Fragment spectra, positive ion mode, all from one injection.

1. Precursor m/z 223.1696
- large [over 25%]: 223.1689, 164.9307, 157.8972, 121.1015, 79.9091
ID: Best ion formula, uncertain: C14H23O2+. This scan alone may not settle the call. The spectrum may be mixed. RT = 21.3 min Energy setting: 25.

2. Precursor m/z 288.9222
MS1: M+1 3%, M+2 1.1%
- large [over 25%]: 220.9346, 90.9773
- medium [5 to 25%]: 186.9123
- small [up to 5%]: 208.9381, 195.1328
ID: Reads as inorganic or metal-containing ion. RT = 21.3 min Energy setting: 25.

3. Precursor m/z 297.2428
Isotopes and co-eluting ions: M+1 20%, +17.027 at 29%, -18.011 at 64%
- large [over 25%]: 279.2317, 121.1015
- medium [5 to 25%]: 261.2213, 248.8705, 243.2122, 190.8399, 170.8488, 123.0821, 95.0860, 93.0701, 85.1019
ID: Neutral losses: 3 H2O to 243.2122. Peaks explained: 121.1015 C9H13+, 95.0860 C7H11+. Composition C18H33O3+; not identified further. RT = 21.3 min Energy setting: 25.

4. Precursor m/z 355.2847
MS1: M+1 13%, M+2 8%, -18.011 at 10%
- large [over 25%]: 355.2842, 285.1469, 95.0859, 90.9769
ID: Best ion formula, uncertain: C21H39O4+. RT = 21.3 min Energy setting: 25.

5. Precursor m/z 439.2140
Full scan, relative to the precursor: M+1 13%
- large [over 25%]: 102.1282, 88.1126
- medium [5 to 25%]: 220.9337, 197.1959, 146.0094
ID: By mass alone: 102.1282 C6H16N+, 88.1126 C5H14N+. Formula: undetermined. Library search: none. RT = 21.3 min Energy setting: 25.

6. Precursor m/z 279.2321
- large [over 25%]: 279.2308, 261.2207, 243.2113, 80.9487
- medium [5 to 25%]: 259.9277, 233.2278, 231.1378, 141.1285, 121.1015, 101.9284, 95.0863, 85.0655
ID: Neutral losses: 2 H2O to 243.2113. By mass alone: 141.1285 C9H17O+, 121.1015 C9H13+, 95.0863 C7H11+, 85.0655 C5H9O+. Formula: undetermined. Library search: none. The spectrum may be mixed. RT = 21.3 min Energy setting: 25.

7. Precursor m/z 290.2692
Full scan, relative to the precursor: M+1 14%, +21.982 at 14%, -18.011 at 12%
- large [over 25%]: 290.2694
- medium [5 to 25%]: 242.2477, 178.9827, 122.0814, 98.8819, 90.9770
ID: Best ion formula, uncertain: C16H36NO3+. RT = 21.3 min Energy setting: 25.

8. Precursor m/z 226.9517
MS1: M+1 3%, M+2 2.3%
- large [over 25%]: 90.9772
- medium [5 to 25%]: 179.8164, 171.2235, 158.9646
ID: Reads as inorganic or metal-containing ion. RT = 21.3 min Energy setting: 25.

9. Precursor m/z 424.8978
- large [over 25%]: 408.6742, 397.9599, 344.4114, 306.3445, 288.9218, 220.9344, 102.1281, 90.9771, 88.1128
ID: Reads as inorganic or metal-containing ion. The spectrum may be mixed. RT = 21.3 min Energy setting: 25.

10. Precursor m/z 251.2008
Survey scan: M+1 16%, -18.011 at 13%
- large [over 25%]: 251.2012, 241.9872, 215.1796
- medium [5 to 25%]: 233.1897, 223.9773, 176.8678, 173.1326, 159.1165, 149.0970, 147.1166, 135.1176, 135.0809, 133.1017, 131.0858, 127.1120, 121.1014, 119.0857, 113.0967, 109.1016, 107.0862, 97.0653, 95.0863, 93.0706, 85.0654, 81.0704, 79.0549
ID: Neutral losses: 2 H2O to 215.1796. Fragment formulas: 215.1796 C16H23+, 135.1176 C10H15+, 121.1014 C9H13+, 95.0863 C7H11+. Composition C16H27O2+; not identified further. RT = 21.3 min Energy setting: 25.

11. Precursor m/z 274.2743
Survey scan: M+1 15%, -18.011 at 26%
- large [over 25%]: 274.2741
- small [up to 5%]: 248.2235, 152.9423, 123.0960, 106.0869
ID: Best ion formula, uncertain: C16H36NO2+. RT = 21.3 min Energy setting: 25.

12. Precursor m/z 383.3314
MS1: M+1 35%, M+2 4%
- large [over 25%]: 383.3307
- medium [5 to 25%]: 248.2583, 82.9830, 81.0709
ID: Best ion formula, uncertain: C27H43O+. This scan alone may not settle the call. RT = 21.3 min Energy setting: 25.

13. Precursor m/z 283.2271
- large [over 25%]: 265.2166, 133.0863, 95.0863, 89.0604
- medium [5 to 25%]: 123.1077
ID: Neutral losses: H2O to 265.2166. Fragment formulas: 265.2166 C17H29O2+, 95.0863 C7H11+. C17H31O3+; most likely C17H30O3 as [M+H]+. No structure assigned. The spectrum may be mixed. RT = 21.3 min Energy setting: 25.

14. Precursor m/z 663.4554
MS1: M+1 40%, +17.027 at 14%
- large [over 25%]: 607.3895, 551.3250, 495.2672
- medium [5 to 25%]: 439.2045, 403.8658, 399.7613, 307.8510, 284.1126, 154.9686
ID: Composition C42H64O4P+; not identified further. This scan alone may not settle the call. RT = 21.3 min Energy setting: 25.

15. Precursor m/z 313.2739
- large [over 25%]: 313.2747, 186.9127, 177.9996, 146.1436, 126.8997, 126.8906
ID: Best ion formula, uncertain: C19H37O3+. This scan alone may not settle the call. Some main peaks are unassigned, so the spectrum may be mixed. The spectrum may be mixed. RT = 21.4 min Energy setting: 25.

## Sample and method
Sample origin: Homo sapiens
Instrument: Thermo Q Exactive Orbitrap
Sample: strain: RCC4; medium: DMEM with 10% fetal bovine serum; material: renal cancer cells; method: positive ion mode; genotype: STBD1 knockdown (shSTBD1); extract: methanol-chloroform lipid extraction
Data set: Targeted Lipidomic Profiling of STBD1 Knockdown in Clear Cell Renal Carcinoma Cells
